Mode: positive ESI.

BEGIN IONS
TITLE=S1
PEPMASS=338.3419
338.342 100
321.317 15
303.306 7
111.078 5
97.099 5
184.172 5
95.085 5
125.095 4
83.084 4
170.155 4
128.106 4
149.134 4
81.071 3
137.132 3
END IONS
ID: Ion formula C22H44NO+; adduct and structure open. RT = 8.3 min

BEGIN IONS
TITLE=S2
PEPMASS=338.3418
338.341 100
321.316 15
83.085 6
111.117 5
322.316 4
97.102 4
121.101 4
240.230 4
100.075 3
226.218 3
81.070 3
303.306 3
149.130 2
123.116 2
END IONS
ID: A weak lead: FA 22:1 amide, C22H43NO, [M+H]+. (p = 0.50). RT = 8.3 min.
Annotated peaks: 338.341 C22H44NO+ precursor; 321.316 C22H41O+; 123.116 C9H15+; 121.101 C9H13+; 111.117 C8H15+; 100.075 C5H10NO+; 97.102 C7H13+; 83.085 C6H11+; 81.070 C6H9+

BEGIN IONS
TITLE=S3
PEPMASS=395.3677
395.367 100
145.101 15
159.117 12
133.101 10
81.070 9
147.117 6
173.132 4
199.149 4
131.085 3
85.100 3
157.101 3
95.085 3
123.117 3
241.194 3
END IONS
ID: Ion formula probably C29H47+. Likely class: Steroids and steroid derivatives. (p = 0.88). RT = 8.3 min.
Ranked candidates: Ikshusterol, CCC(CCC(C)C1CCC2C3C(O)C=C4CC(O)CCC4(C)C3CCC12C)C(C)C as [M+H-2H2O]+ (0.19); Stigmast-4-ene-3,6-diol, CCC(CCC(C)C1CCC2C3CC(O)C4=CC(O)CCC4(C)C3CCC12C)C(C)C as [M+H-2H2O]+ (0.04); CCC(CCC(C)C1CCC2C3C=CC4=CC=CCC4(C)C3CCC12C)C(C)C as [M+H]+ (0.04); something else (0.73)
Annotated peaks: 395.367 C29H47+ precursor; 241.194 C18H25+; 173.132 C13H17+; 159.117 C12H15+; 157.101 C12H13+; 147.117 C11H15+; 145.101 C11H13+; 133.101 C10H13+; 131.085 C10H11+; 123.117 C9H15+; 95.085 C7H11+; 85.100 C6H13+; 81.070 C6H9+

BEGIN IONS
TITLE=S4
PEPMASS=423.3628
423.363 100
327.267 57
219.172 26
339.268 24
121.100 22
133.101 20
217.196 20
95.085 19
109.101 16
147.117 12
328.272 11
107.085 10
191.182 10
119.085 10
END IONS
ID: Likely formula C30H46O ([M+H]+, ion C30H47O+). (p = 0.83). RT = 8.4 min.
Annotated peaks: 423.363 C30H47O+ precursor; 339.268 C24H35O+; 327.267 C23H35O+; 147.117 C11H15+; 133.101 C10H13+; 121.100 C9H13+; 119.085 C9H11+; 109.101 C8H13+; 107.085 C8H11+; 95.085 C7H11+

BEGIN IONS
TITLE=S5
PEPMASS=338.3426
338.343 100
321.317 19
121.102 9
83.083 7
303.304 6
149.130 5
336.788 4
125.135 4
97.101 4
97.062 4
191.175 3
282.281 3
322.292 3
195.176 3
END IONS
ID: Ion formula C22H44NO+; adduct and structure open. RT = 8.4 min

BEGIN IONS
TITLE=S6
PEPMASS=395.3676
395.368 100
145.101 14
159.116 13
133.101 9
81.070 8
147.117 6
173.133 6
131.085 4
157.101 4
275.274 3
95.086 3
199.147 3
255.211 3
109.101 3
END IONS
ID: Ion formula probably C29H47+. Likely class: Steroids and steroid derivatives. (p = 0.88). RT = 8.4 min.
Ranked candidates: Ikshusterol, CCC(CCC(C)C1CCC2C3C(O)C=C4CC(O)CCC4(C)C3CCC12C)C(C)C as [M+H-2H2O]+ (0.19); Stigmast-4-ene-3,6-diol, CCC(CCC(C)C1CCC2C3CC(O)C4=CC(O)CCC4(C)C3CCC12C)C(C)C as [M+H-2H2O]+ (0.04); CCC(CCC(C)C1CCC2C3C=CC4=CC=CCC4(C)C3CCC12C)C(C)C as [M+H]+ (0.04); something else (0.73)
Annotated peaks: 395.368 C29H47+ precursor; 275.274 C20H35+; 255.211 C19H27+; 199.147 C15H19+; 159.116 C12H15+; 157.101 C12H13+; 147.117 C11H15+; 145.101 C11H13+; 133.101 C10H13+; 131.085 C10H11+; 109.101 C8H13+; 95.086 C7H11+; 81.070 C6H9+

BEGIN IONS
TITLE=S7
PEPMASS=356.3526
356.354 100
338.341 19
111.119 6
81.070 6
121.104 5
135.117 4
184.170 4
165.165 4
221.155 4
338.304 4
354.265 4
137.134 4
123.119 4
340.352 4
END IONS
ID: Ion formula C22H46NO2+; adduct and structure open. RT = 8.4 min

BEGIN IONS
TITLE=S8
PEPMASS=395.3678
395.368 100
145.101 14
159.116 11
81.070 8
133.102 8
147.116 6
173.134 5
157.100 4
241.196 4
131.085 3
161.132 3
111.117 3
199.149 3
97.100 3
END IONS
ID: Ion formula probably C29H47+. Likely class: Steroids and steroid derivatives. (p = 0.88). RT = 8.4 min.
Ranked candidates: Ikshusterol, CCC(CCC(C)C1CCC2C3C(O)C=C4CC(O)CCC4(C)C3CCC12C)C(C)C as [M+H-2H2O]+ (0.19); Stigmast-4-ene-3,6-diol, CCC(CCC(C)C1CCC2C3CC(O)C4=CC(O)CCC4(C)C3CCC12C)C(C)C as [M+H-2H2O]+ (0.04); CCC(CCC(C)C1CCC2C3C=CC4=CC=CCC4(C)C3CCC12C)C(C)C as [M+H]+ (0.04); something else (0.73)
Annotated peaks: 395.368 C29H47+ precursor; 241.196 C18H25+; 199.149 C15H19+; 161.132 C12H17+; 159.116 C12H15+; 157.100 C12H13+; 147.116 C11H15+; 145.101 C11H13+; 133.102 C10H13+; 131.085 C10H11+; 111.117 C8H15+; 97.100 C7H13+; 81.070 C6H9+

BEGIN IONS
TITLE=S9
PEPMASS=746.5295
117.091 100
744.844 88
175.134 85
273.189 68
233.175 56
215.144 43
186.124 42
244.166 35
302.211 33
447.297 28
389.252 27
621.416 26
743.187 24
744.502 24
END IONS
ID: Small ions: 117.091 C6H13O2+. RT = 8.4 min

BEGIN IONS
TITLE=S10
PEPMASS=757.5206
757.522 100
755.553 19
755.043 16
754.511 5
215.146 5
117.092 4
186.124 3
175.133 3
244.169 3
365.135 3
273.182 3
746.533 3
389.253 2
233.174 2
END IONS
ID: Ion formula probably C41H75NO9P+. What was isolated is the M+1 isotope of that ion. RT = 8.4 min

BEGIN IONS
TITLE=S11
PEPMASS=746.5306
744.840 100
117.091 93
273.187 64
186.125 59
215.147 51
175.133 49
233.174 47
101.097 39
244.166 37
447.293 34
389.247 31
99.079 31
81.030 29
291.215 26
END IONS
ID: Small ions: 117.091 C6H13O2+, 101.097 C6H13O+. RT = 8.4 min

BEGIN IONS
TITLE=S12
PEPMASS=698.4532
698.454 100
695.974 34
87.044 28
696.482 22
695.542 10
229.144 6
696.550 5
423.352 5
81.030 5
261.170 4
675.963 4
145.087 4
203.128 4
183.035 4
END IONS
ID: Small ions: 145.087 C7H13O3+, 87.044 C4H7O2+. RT = 8.4 min

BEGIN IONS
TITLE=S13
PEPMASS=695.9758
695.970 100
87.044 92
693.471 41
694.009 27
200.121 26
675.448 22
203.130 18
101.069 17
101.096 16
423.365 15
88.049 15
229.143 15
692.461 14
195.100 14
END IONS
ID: Small ions: 87.044 C4H7O2+. RT = 8.4 min

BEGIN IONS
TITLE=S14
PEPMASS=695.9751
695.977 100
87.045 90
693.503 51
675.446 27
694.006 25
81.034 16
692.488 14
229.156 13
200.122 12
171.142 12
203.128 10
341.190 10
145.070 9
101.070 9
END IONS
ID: Small ions: 87.045 C4H7O2+, 81.034 C5H5O+. RT = 8.5 min

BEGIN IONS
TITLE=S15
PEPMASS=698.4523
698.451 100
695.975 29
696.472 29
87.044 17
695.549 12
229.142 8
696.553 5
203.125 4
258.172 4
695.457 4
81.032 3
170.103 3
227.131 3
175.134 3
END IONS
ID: Small ions: 87.044 C4H7O2+. RT = 8.5 min

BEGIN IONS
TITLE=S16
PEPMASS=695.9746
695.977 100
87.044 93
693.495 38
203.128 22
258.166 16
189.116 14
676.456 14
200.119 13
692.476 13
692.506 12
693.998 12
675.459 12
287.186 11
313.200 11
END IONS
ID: Small ions: 87.044 C4H7O2+. RT = 8.5 min

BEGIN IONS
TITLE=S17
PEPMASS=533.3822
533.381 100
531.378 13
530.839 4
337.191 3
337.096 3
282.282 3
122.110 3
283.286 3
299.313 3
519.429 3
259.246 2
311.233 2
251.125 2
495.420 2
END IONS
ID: No confident match or formula. RT = 8.5 min

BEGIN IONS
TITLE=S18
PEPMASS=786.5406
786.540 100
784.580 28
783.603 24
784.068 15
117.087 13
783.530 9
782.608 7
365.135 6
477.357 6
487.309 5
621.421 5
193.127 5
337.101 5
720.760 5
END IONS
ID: Ion formula probably C46H77NO7P+. This scan alone may not settle the call. RT = 8.5 min

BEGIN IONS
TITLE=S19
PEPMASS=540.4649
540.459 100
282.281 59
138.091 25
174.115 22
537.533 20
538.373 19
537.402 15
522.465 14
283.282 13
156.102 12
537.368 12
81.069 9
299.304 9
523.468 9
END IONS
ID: Ion formula probably C32H62NO5+. This scan alone may not settle the call. RT = 8.5 min

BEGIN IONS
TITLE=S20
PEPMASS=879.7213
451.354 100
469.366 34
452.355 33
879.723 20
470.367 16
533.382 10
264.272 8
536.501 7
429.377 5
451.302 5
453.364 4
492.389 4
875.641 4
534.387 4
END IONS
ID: Ion formula probably C58H96NaO4+. (p = 0.51). RT = 8.5 min

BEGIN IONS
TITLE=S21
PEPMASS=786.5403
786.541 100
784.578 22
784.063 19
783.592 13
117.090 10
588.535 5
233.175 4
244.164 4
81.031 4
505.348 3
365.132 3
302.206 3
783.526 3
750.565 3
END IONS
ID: Ion formula probably C46H77NO7P+. This scan alone may not settle the call. RT = 8.5 min

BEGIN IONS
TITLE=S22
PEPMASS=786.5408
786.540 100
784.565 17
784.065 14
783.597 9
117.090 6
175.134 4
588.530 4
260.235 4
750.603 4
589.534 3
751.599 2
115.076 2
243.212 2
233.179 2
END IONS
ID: Ion formula probably C46H77NO7P+. This scan alone may not settle the call. RT = 8.5 min

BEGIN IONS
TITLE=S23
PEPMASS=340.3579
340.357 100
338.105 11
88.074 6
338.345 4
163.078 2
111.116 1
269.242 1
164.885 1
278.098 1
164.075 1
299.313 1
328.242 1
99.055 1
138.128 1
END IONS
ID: Ion formula probably C22H46NO+. This scan alone may not settle the call. RT = 8.5 min

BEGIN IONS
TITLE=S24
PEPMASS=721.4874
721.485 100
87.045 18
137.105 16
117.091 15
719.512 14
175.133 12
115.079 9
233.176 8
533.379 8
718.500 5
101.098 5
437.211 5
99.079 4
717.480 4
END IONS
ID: Ion formula probably C39H70NaO10+. This scan alone may not settle the call. RT = 8.5 min

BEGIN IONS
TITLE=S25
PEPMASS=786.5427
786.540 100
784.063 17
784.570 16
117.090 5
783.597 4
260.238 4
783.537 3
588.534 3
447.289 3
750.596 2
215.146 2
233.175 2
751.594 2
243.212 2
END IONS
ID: Ion formula probably C46H77NO7P+. This scan alone may not settle the call. RT = 8.6 min

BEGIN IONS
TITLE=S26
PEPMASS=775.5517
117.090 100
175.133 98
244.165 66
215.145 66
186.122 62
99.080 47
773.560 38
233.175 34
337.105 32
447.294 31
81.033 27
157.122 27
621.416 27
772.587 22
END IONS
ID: Small ions: 157.122 C9H17O2+. RT = 8.6 min

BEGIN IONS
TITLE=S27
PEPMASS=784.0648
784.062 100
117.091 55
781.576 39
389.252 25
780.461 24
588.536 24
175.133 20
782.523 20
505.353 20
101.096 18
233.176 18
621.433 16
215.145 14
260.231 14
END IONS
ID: Small ions: 117.091 C6H13O2+. RT = 8.6 min

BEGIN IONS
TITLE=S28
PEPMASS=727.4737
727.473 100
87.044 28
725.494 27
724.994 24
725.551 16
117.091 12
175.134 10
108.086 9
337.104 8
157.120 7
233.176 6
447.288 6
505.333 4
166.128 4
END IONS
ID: Small ions: 87.044 C4H7O2+. RT = 8.6 min

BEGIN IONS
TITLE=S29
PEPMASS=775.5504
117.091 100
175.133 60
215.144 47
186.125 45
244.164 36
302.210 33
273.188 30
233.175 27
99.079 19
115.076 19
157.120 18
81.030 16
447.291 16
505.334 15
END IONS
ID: Small ions: 117.091 C6H13O2+, 115.076 C6H11O2+. RT = 8.6 min

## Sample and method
Organism: Homo sapiens
Instrument: maXis
Material: feces
Title: Danone fermentation study
Keywords: fecal, fermentation, fermented foods
